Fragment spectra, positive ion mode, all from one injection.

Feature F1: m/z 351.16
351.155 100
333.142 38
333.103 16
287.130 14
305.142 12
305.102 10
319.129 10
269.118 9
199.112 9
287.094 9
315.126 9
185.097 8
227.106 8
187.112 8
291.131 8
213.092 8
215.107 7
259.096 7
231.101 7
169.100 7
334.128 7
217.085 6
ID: Likely calcium adduct ion: CaC16H27N2O4+. tR 200 s.

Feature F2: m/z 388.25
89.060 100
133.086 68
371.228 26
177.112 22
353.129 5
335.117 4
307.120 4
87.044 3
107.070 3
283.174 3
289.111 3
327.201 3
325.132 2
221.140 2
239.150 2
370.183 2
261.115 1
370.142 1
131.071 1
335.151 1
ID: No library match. Formula: undetermined. By mass alone: 89.060 C4H9O2+. Commonly read as 89.060 (polyethylene glycol unit), though other structures fit. tR 208 s.

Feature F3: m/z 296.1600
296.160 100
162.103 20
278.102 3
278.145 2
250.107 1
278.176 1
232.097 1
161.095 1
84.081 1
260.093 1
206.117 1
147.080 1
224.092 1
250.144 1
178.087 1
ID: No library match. Formula: undetermined. By mass alone: 162.103 C9H12N3+. tR 206 s.

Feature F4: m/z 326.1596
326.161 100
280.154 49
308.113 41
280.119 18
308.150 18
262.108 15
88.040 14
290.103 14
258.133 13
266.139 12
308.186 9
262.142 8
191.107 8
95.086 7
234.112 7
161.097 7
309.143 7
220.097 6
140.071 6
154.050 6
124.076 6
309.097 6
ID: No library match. Formula: undetermined. By mass alone: 154.050 C7H8NO3+, 140.071 C7H10NO2+, 124.076 C7H10NO+, 95.086 C7H11+, 88.040 C3H6NO2+. tR 204 s.

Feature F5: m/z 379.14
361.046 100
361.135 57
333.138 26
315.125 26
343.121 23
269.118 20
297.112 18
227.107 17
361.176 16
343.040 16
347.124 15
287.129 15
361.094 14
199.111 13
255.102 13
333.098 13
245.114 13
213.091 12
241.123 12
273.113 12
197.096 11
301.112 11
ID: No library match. Formula: undetermined. tR 204 s.

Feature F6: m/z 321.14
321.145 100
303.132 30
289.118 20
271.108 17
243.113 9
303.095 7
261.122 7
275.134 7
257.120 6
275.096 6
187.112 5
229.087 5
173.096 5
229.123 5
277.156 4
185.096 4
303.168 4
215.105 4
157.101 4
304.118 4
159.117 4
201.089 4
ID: Reads as metal adduct ion. tR 200 s.

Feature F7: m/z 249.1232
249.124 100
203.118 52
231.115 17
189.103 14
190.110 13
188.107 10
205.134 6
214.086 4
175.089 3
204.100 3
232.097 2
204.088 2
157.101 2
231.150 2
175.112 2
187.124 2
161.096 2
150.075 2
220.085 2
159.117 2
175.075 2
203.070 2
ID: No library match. Formula: undetermined. tR 203 s.

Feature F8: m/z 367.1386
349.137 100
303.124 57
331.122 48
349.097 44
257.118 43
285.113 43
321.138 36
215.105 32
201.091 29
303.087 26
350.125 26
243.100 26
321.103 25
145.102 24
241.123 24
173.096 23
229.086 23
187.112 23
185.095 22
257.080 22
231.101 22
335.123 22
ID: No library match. Formula: undetermined. tR 201 s.

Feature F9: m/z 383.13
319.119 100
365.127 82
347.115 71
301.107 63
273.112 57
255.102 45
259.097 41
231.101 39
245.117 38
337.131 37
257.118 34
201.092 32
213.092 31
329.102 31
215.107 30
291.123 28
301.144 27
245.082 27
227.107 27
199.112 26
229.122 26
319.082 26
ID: Likely calcium adduct ion: CaC18H28O4Cl+. tR 202 s.

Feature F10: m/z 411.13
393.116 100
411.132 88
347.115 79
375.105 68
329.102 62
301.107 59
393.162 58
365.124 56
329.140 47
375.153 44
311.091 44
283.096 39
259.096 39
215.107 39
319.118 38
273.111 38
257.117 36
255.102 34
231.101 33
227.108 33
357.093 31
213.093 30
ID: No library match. Formula: undetermined. tR 201 s.

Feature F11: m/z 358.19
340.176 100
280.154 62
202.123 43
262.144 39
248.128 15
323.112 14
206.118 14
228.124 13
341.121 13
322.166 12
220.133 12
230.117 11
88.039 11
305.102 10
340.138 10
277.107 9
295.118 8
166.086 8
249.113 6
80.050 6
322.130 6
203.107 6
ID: Likely calcium adduct ion: CaC16H32NO5+. tR 209 s.

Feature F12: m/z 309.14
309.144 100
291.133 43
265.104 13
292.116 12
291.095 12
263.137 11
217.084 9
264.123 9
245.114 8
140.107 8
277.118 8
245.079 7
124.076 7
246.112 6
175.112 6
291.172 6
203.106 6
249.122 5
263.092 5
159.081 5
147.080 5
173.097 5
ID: Likely calcium adduct ion: CaC10H27N3O3S+. tR 202 s.

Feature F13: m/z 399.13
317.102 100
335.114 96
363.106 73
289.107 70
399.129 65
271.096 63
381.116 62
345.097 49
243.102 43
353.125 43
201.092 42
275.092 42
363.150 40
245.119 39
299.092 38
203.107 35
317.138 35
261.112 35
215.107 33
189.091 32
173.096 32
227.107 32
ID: Likely calcium adduct ion: CaC15H28O8Na+. tR 203 s.

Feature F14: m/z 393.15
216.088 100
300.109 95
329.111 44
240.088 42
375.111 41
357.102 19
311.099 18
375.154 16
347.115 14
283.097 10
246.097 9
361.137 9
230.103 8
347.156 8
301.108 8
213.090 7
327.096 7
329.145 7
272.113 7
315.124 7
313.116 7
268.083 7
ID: Likely calcium adduct ion: CaC15H31NO6S+. This scan alone may not settle the call. tR 207 s.

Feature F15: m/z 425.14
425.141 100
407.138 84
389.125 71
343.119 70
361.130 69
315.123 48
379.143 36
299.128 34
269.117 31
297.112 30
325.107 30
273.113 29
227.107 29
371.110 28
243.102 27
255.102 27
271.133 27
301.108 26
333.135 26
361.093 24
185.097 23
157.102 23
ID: Likely calcium adduct ion: CaC15H31NO8S+. tR 209 s.

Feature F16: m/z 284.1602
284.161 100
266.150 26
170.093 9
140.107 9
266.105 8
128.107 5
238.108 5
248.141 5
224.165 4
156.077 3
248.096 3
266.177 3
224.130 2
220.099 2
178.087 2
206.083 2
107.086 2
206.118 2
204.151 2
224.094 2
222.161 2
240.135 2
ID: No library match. Formula: undetermined. By mass alone: 170.093 C7H12N3O2+, 156.077 C6H10N3O2+, 140.107 C8H14NO+, 128.107 C7H14NO+, 107.086 C8H11+. tR 208 s.

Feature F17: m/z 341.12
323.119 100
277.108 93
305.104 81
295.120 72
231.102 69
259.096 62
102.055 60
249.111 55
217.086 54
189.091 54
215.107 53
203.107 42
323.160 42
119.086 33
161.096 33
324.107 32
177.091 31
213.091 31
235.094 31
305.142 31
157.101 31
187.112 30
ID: Likely calcium adduct ion: CaC14H25N2O3S+. tR 201 s.

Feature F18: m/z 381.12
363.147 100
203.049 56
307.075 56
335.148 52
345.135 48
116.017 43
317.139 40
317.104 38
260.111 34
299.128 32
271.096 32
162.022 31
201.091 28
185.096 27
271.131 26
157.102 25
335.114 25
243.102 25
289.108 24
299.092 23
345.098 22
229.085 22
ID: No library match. Formula: undetermined. tR 211 s.

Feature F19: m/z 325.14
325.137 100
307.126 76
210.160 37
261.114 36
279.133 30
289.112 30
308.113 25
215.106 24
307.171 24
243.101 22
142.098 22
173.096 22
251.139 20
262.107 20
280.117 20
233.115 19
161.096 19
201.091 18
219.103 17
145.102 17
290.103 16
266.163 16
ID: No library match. Formula: undetermined. By mass alone: 142.098 C6H12N3O+. tR 203 s.

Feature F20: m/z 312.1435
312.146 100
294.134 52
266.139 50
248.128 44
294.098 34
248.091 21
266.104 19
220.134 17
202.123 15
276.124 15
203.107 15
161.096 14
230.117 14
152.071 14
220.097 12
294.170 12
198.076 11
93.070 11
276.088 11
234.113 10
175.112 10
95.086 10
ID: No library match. Formula: undetermined. By mass alone: 152.071 C8H10NO2+, 95.086 C7H11+, 93.070 C7H9+. tR 202 s.

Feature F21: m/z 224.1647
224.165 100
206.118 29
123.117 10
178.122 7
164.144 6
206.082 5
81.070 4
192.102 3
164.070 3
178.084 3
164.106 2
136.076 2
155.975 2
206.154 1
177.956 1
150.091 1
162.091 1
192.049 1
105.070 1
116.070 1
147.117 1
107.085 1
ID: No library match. Formula: undetermined. By mass alone: 164.144 C11H18N+, 136.076 C8H10NO+, 123.117 C9H15+, 81.070 C6H9+. tR 202 s.

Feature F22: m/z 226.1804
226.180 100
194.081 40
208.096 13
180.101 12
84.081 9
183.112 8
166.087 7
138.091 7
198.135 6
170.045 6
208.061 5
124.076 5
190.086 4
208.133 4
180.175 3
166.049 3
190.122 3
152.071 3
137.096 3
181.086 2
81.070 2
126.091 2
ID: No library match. Formula: undetermined. By mass alone: 138.091 C8H12NO+, 137.096 C9H13O+, 126.091 C7H12NO+, 124.076 C7H10NO+, 84.081 C5H10N+, 81.070 C6H9+. Commonly read as 84.081 (lysine or pipecolate immonium), though other structures fit. tR 200 s.

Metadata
Source given for the study: environmental samples
MS platform: Q Exactive
Material: seawater dissolved organic matter
Latitude and longitude as deposited: 34.85 N, 121.53 W
Extract: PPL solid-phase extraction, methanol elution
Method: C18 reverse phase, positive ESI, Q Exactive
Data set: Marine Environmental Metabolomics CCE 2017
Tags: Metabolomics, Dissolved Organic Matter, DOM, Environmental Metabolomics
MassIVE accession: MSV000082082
